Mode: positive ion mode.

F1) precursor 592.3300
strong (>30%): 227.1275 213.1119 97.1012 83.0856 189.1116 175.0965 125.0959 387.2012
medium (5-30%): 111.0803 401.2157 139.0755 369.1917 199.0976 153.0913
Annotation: Ion formula probably C28H50NO12+. RT = 5.2 min.
Peak assignments: 401.2157 C20H33O8+ | 387.2012 C19H31O8+ | 369.1917 C19H29O7+ | 227.1275 C12H19O4+ | 213.1119 C11H17O4+ | 189.1116 C9H17O4+ | 175.0965 C8H15O4+ | 153.0913 C9H13O2+ | 139.0755 C8H11O2+ | 125.0959 C8H13O+ | 111.0803 C7H11O+ | 97.1012 C7H13+ | 83.0856 C6H11+

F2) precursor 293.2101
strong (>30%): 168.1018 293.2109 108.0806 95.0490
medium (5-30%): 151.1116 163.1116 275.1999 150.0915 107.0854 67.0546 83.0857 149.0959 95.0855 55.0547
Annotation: Ion formula C18H29O3+; adduct and structure open. Estimated probability 1.00. RT = 4.6 min.
Peak assignments: 293.2109 C18H29O3+ (precursor) | 275.1999 C18H27O2+ loss of H2O | 163.1116 C11H15O+ | 151.1116 C10H15O+ | 149.0959 C10H13O+ | 107.0854 C8H11+ | 95.0855 C7H11+ | 95.0490 C6H7O+ | 83.0857 C6H11+ | 67.0546 C5H7+ | 55.0547 C4H7+

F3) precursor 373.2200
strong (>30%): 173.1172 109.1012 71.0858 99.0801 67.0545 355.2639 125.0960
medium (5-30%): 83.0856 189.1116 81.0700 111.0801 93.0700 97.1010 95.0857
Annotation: Ion formula probably C19H33O7+. The call may need more than this one scan. Estimated probability 0.59. RT = 4.9 min.
Peak assignments: 189.1116 C9H17O4+ | 173.1172 C9H17O3+ | 125.0960 C8H13O+ | 111.0801 C7H11O+ | 109.1012 C8H13+ | 99.0801 C6H11O+ | 97.1010 C7H13+ | 95.0857 C7H11+ | 93.0700 C7H9+ | 83.0856 C6H11+ | 81.0700 C6H9+ | 71.0858 C5H11+ | 67.0545 C5H7+

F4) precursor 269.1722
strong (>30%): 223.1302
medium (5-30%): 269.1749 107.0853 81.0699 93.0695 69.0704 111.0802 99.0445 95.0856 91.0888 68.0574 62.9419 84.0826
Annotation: Mass differences fit C2H6O to 223.1302. RT = 5.0 min

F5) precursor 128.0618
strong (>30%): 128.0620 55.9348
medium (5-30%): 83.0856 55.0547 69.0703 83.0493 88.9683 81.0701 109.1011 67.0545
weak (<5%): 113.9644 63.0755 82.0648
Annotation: By mass alone: 67.0545 C5H7+. RT = 4.7 min

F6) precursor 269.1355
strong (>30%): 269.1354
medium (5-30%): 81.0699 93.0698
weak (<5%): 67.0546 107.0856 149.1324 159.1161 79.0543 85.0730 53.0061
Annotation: By mass alone: 107.0856 C8H11+, 93.0698 C7H9+, 81.0699 C6H9+, 79.0543 C6H7+, 67.0546 C5H7+. Candidate ion formulas, none certain: C18H21S+ (76% of fragment height); C12H22NaO5+ (76% of fragment height). RT = 5.2 min

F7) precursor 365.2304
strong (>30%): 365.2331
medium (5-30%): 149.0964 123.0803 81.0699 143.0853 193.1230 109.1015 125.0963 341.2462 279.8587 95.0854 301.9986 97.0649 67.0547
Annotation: Ion formula probably C21H33O5+. A better scan would help confirm this. Estimated probability 0.88. RT = 4.5 min.
Possible structures for C21H32O5 [M+H]+ (probability): Galbonolide B, C=C1C=C(C)C(CC)OC(=O)C(C)C(=O)C(O)(CO)CC(C)=CC(C)C1: 7% | Mycinamicin IV aglycone, CCC1OC(=O)C=CC(C)C(O)C(C)CC(C)C(=O)C=CC=CC1CO: 5% | other: 88%
Peak assignments: 365.2331 C21H33O5+ (precursor) | 193.1230 C12H17O2+ | 149.0964 C10H13O+ | 143.0853 C11H11+ | 125.0963 C8H13O+ | 123.0803 C8H11O+ | 109.1015 C8H13+ | 97.0649 C6H9O+ | 95.0854 C7H11+ | 81.0699 C6H9+ | 67.0547 C5H7+

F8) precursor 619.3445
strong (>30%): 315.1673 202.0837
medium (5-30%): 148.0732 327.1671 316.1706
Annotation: [M+Na]+ of C33H48N4O6, probably Stercobilinogen, CCC1C(=O)NC(Cc2[nH]c(Cc3[nH]c(CC4NC(=O)C(C)C4CC)c(C)c3CCC(=O)O)c(CCC(=O)O)c2C)C1C. Estimated probability 0.77. RT = 5.1 min.
Possible structures for C33H48N4O6 [M+Na]+ (probability): Stercobilinogen, CCC1C(=O)NC(Cc2[nH]c(Cc3[nH]c(CC4NC(=O)C(C)C4CC)c(C)c3CCC(=O)O)c(CCC(=O)O)c2C)C1C: 77% | other: 23%
Peak assignments: 315.1673 C16H24N2NaO3+ | 202.0837 C10H13NNaO2+ | 148.0732 C7H11NNaO+

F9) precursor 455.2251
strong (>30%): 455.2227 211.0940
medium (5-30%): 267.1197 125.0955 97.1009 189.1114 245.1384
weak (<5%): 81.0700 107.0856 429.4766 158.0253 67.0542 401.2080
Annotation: Ion formula probably C21H36NaO9+. RT = 4.5 min.
Peak assignments: 455.2227 C21H36NaO9+ (precursor) | 267.1197 C12H20NaO5+ | 245.1384 C12H21O5+ | 211.0940 C9H16NaO4+ | 189.1114 C9H17O4+ | 125.0955 C8H13O+ | 107.0856 C8H11+ | 97.1009 C7H13+ | 81.0700 C6H9+ | 67.0542 C5H7+

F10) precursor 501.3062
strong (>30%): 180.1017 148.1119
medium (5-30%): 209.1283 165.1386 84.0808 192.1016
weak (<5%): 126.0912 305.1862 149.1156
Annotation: By mass alone: 165.1386 C10H17N2+, 148.1119 C10H14N+, 84.0808 C5H10N+. Candidate ion formulas, none certain: C27H41N4O5+ (90% of fragment height). RT = 4.6 min

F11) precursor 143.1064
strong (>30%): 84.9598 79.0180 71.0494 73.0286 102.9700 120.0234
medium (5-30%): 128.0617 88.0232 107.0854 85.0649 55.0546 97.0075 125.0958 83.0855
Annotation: Ion formula C8H15O2+; adduct and structure open. Some main peaks are unassigned, so the spectrum may be mixed. RT = 4.7 min

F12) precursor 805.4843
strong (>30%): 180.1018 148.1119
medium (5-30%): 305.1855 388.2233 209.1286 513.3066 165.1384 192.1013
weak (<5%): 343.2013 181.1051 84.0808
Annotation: By mass alone: 165.1384 C10H17N2+, 148.1119 C10H14N+. RT = 4.6 min

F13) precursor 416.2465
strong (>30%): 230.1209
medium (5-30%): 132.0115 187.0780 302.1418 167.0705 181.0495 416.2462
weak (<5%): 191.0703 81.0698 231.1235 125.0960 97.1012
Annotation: By mass alone: 167.0705 C9H11O3+. Candidate ion formulas, none certain: C21H38NO5S+ (84% of fragment height). RT = 4.5 min

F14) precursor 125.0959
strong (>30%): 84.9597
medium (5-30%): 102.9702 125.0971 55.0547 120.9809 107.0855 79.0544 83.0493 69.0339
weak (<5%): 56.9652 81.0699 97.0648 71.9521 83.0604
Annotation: C8H13O+; most likely C8H12O as [M+H]+. No structure assigned. Some main peaks are unassigned, so the spectrum may be mixed. RT = 4.8 min

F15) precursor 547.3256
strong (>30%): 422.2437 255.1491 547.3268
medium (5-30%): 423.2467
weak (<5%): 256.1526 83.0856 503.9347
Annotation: C32H43N4O4+; most likely C32H42N4O4 as [M+H]+. No structure assigned. Class: Tetrapyrroles and derivatives. Estimated probability 0.79. RT = 4.8 min.
Peak assignments: 547.3268 C32H43N4O4+ (precursor) | 422.2437 C25H32N3O3+ | 255.1491 C16H19N2O+

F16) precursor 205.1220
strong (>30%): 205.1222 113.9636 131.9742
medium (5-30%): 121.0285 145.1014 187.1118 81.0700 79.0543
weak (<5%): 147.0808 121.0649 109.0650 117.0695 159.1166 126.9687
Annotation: Ion formula C13H17O2+; adduct and structure open. A better scan would help confirm this. RT = 5.0 min

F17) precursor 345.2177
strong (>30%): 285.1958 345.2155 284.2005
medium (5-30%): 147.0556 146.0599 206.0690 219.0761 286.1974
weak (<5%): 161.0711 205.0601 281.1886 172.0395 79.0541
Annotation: C20H29N2O3+; most likely C20H28N2O3 as [M+H]+. No structure assigned. Estimated probability 0.84. RT = 5.1 min.
Peak assignments: 345.2155 C20H29N2O3+ (precursor) | 285.1958 C18H25N2O+ loss of C2H4O2 | 284.2005 C19H26NO+ loss of CH3NO2 | 219.0761 C11H11N2O3+ | 205.0601 C10H9N2O3+ | 161.0711 C9H9N2O+ | 147.0556 C8H7N2O+ | 146.0599 C9H8NO+

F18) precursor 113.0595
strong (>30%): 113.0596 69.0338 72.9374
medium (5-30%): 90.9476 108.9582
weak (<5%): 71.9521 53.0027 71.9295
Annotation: [M+H-H2O]+ of C6H10O3; best candidate, uncertain: (Hydroxyethyl)methacrylate, C=C(C)C(=O)OCCO. Estimated probability 0.70. RT = 4.9 min.
Possible structures for C6H10O3 [M+H-H2O]+ (probability): (Hydroxyethyl)methacrylate, C=C(C)C(=O)OCCO: 70% | other: 30%
Peak assignments: 113.0596 C6H9O2+ (precursor) | 69.0338 C4H5O+ loss of C2H4O

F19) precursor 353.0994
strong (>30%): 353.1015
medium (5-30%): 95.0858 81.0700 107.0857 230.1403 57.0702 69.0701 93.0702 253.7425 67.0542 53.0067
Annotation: Ion formula probably C18H18NaO6+. A better scan would help confirm this. Estimated probability 0.72. RT = 4.9 min.
Peak assignments: 353.1015 C18H18NaO6+ (precursor) | 107.0857 C8H11+ | 95.0858 C7H11+ | 93.0702 C7H9+ | 81.0700 C6H9+ | 69.0701 C5H9+ | 67.0542 C5H7+ | 57.0702 C4H9+

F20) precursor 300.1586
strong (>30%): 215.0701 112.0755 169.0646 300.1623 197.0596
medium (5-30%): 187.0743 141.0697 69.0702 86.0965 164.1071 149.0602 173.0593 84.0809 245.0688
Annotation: [M+H]+ of C18H21NO3; best candidate, uncertain: O=C(C=CC=CC=Cc1ccc(O)c(O)c1)N1CCCCC1. Estimated probability 0.55. RT = 4.5 min.
Possible structures for C18H21NO3 [M+H]+ (probability): O=C(C=CC=CC=Cc1ccc(O)c(O)c1)N1CCCCC1: 55% | other: 45%
Peak assignments: 300.1623 C18H22NO3+ (precursor) | 215.0701 C13H11O3+ loss of C5H11N | 197.0596 C13H9O2+ | 187.0743 C12H11O2+ | 173.0593 C11H9O2+ | 169.0646 C12H9O+ | 164.1071 C10H14NO+ | 149.0602 C9H9O2+ | 141.0697 C11H9+ | 112.0755 C6H10NO+ | 86.0965 C5H12N+ | 84.0809 C5H10N+ | 69.0702 C5H9+

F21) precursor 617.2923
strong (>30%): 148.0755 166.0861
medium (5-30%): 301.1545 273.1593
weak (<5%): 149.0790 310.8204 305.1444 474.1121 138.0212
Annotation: By mass alone: 166.0861 C9H12NO2+. RT = 4.9 min

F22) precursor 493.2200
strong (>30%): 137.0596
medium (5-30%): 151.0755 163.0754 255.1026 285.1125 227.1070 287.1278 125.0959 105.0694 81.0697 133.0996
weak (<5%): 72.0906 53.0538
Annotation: Ion formula probably C29H33O7+. Estimated probability 0.81. RT = 4.6 min.
Peak assignments: 287.1278 C17H19O4+ | 285.1125 C17H17O4+ | 227.1070 C15H15O2+ | 163.0754 C10H11O2+ | 151.0755 C9H11O2+ | 137.0596 C8H9O2+ | 125.0959 C8H13O+ | 105.0694 C8H9+ | 81.0697 C6H9+

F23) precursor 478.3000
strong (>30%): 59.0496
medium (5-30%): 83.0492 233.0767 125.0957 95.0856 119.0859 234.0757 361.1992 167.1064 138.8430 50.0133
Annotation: C23H44NO9+; most likely C23H40O9 as [M+NH4]+. No structure assigned. A better scan would help confirm this. Estimated probability 0.81. RT = 4.5 min.
Peak assignments: 234.0757 C12H12NO4+ | 167.1064 C10H15O2+ | 125.0957 C8H13O+ | 119.0859 C9H11+ | 95.0856 C7H11+ | 83.0492 C5H7O+ | 59.0496 C3H7O+

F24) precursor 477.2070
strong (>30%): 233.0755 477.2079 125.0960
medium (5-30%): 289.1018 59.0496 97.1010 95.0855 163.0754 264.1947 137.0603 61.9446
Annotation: By mass alone: 125.0960 C8H13O+, 97.1010 C7H13+, 95.0855 C7H11+, 59.0496 C3H7O+. RT = 4.6 min

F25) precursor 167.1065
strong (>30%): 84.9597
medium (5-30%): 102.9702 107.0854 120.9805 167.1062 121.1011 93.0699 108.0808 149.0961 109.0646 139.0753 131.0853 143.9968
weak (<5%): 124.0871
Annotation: C10H15O2+; most likely C10H14O2 as [M+H]+. No structure assigned. Some main peaks are unassigned, so the spectrum may be mixed. RT = 4.7 min

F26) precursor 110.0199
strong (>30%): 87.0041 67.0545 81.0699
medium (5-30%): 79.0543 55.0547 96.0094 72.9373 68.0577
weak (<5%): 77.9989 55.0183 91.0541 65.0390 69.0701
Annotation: Probably not a sample metabolite as such: magnesium adduct ion, MgC2H4N3O+. A better scan would help confirm this. Estimated probability 0.90. RT = 4.8 min

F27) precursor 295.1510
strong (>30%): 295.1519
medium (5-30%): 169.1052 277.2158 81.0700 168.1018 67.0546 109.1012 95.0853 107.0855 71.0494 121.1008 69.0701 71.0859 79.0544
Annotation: Ion formula probably C14H24NaO5+. Another ion of the same compound would help confirm this. Estimated probability 0.89. RT = 4.6 min.
Peak assignments: 295.1519 C14H24NaO5+ (precursor) | 121.1008 C9H13+ | 109.1012 C8H13+ | 107.0855 C8H11+ | 95.0853 C7H11+ | 81.0700 C6H9+ | 79.0544 C6H7+ | 71.0859 C5H11+ | 71.0494 C4H7O+ | 69.0701 C5H9+ | 67.0546 C5H7+

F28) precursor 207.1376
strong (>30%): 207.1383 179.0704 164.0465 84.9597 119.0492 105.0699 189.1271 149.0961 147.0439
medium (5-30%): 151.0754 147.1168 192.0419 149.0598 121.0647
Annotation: Ion formula C13H19O2+; adduct and structure open. Estimated probability 0.99. RT = 4.9 min.
Peak assignments: 207.1383 C13H19O2+ (precursor) | 189.1271 C13H17O+ loss of H2O | 151.0754 C9H11O2+ loss of C4H8 | 149.0961 C10H13O+ loss of C3H6O | 149.0598 C9H9O2+ loss of C4H10 | 147.1168 C11H15+ loss of C2H4O2 | 121.0647 C8H9O+ loss of C5H10O | 119.0492 C8H7O+ loss of C5H12O | 105.0699 C8H9+

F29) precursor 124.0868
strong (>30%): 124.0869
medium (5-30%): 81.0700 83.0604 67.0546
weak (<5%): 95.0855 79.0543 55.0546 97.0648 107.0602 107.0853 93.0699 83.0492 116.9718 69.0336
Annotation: Ion formula C6H10N3+; adduct and structure open. RT = 5.0 min

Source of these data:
Source: Homo sapiens
Instrument: Q Exactive
Study design: Human stool metabolomics from healthy adults sampled at baseline and during sleep restriction or sleep loss. Samples were collected at two visits, with repeated injections of each sample. Blanks, wash runs and a standard mix serve as controls.
Time: visit 2
Material: stool
Method: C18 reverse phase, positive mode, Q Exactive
Extract: ethanol-water (9:1)
Treatment: baseline (normal sleep)
Study: ONR Primary - Stool
